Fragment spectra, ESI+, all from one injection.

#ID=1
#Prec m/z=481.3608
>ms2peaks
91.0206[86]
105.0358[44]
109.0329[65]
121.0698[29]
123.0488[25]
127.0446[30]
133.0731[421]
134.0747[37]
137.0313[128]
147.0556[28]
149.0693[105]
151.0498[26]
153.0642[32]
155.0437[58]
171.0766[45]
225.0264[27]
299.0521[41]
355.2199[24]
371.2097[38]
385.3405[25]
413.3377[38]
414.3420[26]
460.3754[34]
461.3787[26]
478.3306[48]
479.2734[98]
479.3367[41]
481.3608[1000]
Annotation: Fragments with one fitting formula: 171.0766 C7H11N2O3+, 151.0498 C7H7N2O2+. Retention time: 5.8 min.

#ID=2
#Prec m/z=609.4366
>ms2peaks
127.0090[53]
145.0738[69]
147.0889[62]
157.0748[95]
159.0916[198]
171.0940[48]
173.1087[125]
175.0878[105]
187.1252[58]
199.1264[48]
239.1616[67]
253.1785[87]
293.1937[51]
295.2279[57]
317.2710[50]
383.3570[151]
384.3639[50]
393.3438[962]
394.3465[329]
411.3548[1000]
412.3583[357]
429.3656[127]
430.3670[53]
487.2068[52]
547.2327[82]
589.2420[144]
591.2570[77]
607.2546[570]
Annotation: Tentative composition C35H61O8+. Another ion of the same compound would help confirm this. Retention time: 6.2 min.

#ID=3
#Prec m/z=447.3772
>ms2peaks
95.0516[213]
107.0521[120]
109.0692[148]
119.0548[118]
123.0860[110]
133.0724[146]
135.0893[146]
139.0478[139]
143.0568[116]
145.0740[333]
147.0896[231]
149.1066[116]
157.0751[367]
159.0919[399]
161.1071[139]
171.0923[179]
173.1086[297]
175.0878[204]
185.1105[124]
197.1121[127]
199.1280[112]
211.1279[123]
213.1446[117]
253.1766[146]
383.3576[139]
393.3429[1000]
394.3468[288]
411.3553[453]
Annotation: Precursor loses 2 H2O to 411.3553. Fragments with one fitting formula: 161.1071 C10H13N2+, 159.0919 C10H11N2+. Possible markers: 159.0919 (tryptophan immonium). Retention time: 7.1 min.

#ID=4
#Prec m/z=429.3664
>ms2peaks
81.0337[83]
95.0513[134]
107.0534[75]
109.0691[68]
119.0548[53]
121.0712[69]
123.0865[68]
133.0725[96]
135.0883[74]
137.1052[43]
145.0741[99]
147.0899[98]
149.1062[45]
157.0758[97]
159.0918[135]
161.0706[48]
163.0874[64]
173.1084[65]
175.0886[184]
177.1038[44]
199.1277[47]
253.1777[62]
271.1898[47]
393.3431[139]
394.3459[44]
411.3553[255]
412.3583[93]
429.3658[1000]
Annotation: Precursor loses H2O to 411.3553. Fragments with one fitting formula: 161.0706 C9H9N2O+, 159.0918 C10H11N2+, 157.0758 C10H9N2+, 81.0337 C5H5O+. Possible markers: 159.0918 (tryptophan immonium). Retention time: 6.9 min.

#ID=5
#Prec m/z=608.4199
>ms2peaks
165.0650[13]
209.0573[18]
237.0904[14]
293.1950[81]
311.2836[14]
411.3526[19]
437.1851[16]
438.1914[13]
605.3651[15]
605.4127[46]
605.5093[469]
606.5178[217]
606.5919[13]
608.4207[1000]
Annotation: Tentative composition C36H60NNaO3P+. Another ion of the same compound would help confirm this. Retention time: 7.9 min.

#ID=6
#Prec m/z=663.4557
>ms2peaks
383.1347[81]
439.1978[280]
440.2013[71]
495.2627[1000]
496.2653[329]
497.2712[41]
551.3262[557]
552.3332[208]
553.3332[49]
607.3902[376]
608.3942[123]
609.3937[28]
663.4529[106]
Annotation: Composition C42H64O4P+; not identified further. This scan alone may not settle the call. Retention time: 8.3 min.

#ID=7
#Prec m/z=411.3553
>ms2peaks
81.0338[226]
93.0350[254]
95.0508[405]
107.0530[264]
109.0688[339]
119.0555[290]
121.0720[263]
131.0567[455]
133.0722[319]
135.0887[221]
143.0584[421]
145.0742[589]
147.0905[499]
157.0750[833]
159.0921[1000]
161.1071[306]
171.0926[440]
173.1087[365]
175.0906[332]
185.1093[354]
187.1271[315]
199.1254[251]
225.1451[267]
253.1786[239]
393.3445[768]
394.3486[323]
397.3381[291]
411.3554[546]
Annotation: Precursor loses H2O to 393.3445. Fragments with one fitting formula: 161.1071 C10H13N2+, 159.0921 C10H11N2+, 81.0338 C5H5O+. Possible markers: 159.0921 (tryptophan immonium). Retention time: 7.0 min.

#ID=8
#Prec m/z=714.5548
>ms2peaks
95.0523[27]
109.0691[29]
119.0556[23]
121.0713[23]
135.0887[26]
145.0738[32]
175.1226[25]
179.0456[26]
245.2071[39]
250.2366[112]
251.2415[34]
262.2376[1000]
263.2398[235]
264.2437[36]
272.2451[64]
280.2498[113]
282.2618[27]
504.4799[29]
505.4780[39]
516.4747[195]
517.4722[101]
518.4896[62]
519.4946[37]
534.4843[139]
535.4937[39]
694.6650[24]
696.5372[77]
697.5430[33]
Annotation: A weak lead: HexCer 34:2;O3, C40H75NO9, [M+H]+. (p = 0.51). Retention time: 7.0 min.
Peak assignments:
  262.2376 = C14H32NO3+

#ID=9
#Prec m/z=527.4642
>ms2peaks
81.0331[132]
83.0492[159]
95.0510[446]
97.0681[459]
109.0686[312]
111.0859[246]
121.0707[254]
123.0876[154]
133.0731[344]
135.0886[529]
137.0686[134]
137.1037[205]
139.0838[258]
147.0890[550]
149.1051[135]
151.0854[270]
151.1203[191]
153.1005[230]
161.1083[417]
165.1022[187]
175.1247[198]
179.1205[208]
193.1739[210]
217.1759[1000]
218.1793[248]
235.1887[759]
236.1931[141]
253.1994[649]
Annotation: Fragments with one fitting formula: 165.1022 C9H13N2O+, 83.0492 C5H7O+, 81.0331 C5H5O+. Retention time: 7.1 min.

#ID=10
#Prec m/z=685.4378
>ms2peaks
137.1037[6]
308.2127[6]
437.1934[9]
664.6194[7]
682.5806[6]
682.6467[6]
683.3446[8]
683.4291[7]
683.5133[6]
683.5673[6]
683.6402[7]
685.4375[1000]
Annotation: Composition C42H63NaO4P+; not identified further. Another ion of the same compound would help confirm this. Retention time: 8.2 min.

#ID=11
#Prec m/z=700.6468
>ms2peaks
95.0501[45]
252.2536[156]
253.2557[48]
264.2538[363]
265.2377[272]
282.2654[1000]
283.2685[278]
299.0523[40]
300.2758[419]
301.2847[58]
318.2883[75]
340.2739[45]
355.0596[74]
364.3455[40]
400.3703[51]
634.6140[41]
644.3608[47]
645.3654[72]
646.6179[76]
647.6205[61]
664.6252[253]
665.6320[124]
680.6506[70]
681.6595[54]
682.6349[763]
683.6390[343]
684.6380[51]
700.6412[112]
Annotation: Tentative composition C42H86NO6+. This scan alone may not settle the call. Some main peaks are unassigned, so the spectrum may be mixed. Retention time: 7.4 min.

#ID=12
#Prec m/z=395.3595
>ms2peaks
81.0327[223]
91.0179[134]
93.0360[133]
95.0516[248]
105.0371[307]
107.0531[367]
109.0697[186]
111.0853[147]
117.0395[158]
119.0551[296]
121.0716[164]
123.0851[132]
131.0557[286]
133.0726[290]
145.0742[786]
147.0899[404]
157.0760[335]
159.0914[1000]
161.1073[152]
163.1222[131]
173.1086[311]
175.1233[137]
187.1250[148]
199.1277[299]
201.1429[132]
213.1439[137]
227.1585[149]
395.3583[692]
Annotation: Fragments with one fitting formula: 161.1073 C10H13N2+, 159.0914 C10H11N2+, 157.0760 C10H9N2+. Possible markers: 159.0914 (tryptophan immonium). Retention time: 6.9 min.

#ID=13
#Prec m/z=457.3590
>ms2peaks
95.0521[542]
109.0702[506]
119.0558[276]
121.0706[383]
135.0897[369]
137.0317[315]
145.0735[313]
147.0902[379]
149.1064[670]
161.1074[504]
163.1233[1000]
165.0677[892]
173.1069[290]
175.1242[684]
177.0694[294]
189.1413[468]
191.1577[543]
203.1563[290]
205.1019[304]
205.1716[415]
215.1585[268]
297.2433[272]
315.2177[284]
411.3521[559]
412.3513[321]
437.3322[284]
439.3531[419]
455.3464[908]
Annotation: Precursor loses CH2O2 to 411.3521. Fragments with one fitting formula: 173.1069 C11H13N2+, 163.1233 C10H15N2+, 161.1074 C10H13N2+. Retention time: 6.0 min.

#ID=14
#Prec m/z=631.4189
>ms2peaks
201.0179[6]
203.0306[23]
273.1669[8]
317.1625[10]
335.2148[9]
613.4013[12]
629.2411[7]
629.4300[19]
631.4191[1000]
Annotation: Tentative composition C35H60NaO8+. This scan alone may not settle the call. Retention time: 6.2 min.

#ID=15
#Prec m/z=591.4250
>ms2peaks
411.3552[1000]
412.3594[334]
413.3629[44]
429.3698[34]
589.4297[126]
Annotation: Tentative composition C35H59O7+. This scan alone may not settle the call. Some main peaks are unassigned, so the spectrum may be mixed. Retention time: 6.0 min.

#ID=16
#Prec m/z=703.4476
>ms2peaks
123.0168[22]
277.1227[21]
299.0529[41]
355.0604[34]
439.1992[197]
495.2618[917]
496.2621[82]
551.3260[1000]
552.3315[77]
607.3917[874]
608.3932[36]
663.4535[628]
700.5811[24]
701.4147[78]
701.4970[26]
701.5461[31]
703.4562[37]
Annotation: Tentative composition C42H65NaO5P+. (p = 0.87). Retention time: 8.5 min.
Peak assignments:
  663.4535 = C42H64O4P+ loss of HNaO
  607.3917 = C38H56O4P+ loss of C4H9NaO
  551.3260 = C32H49NaO4P+ loss of C10H16O

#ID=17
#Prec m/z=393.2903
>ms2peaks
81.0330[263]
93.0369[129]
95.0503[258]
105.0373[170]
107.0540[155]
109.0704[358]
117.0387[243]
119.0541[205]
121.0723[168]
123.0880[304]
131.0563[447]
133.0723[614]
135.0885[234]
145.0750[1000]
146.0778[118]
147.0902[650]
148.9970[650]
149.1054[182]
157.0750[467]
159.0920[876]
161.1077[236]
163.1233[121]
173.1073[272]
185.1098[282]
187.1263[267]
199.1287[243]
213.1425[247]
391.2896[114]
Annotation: Fragments with one fitting formula: 173.1073 C11H13N2+, 163.1233 C10H15N2+, 161.1077 C10H13N2+, 159.0920 C10H11N2+, 81.0330 C5H5O+. Possible markers: 159.0920 (tryptophan immonium). Retention time: 6.8 min.

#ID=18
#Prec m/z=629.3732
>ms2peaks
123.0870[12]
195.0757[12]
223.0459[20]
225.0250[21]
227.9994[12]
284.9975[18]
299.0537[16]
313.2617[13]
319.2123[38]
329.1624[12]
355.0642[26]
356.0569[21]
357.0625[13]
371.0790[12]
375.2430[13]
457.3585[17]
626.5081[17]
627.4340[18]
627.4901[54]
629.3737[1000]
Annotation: Tentative composition C38H55NaO4P+. Another ion of the same compound would help confirm this. Retention time: 7.8 min.

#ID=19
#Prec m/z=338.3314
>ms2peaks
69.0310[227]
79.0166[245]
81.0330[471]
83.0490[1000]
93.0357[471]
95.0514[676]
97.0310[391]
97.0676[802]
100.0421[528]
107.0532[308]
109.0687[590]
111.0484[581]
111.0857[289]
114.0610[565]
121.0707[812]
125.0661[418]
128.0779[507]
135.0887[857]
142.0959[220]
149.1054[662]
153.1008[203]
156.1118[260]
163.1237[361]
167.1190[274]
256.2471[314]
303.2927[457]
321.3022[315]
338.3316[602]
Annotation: Precursor loses H2O + NH3 to 303.2927. Fragments with one fitting formula: 83.0490 C5H7O+, 81.0330 C5H5O+. Retention time: 6.8 min.

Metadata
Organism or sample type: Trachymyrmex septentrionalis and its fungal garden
Instrument: impact HD
This injection: extract: dichloromethane:methanol 2:1; material: fungus garden; latitude and longitude as deposited: 34.92 N, 79.35 W; chamber: bottom
Study: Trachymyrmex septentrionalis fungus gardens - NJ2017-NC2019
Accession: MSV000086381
